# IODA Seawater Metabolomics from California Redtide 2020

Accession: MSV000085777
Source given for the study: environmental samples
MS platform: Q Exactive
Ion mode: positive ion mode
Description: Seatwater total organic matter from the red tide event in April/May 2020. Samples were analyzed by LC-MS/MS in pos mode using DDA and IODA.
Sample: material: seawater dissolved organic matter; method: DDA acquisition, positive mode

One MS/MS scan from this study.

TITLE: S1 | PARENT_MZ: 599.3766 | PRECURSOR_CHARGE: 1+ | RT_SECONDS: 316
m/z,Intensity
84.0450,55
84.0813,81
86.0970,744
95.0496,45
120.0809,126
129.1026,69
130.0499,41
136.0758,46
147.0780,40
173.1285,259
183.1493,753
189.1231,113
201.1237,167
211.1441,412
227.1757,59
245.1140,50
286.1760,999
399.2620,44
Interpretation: Tentative composition C28H51N6O8+. Another ion of the same compound would help confirm this.
Peak assignments: m/z 84.0450 C4H6NO+; m/z 84.0813 C5H10N+; m/z 86.0970 C5H12N+; m/z 95.0496 C6H7O+; m/z 120.0809 C8H10N+; m/z 129.1026 C6H13N2O+; m/z 130.0499 C5H8NO3+; m/z 136.0758 C8H10NO+; m/z 173.1285 C8H17N2O2+; m/z 183.1493 C10H19N2O+; m/z 189.1231 C8H17N2O3+; m/z 201.1237 C9H17N2O3+; m/z 211.1441 C11H19N2O2+; m/z 227.1757 C12H23N2O2+; m/z 286.1760 C13H24N3O4+
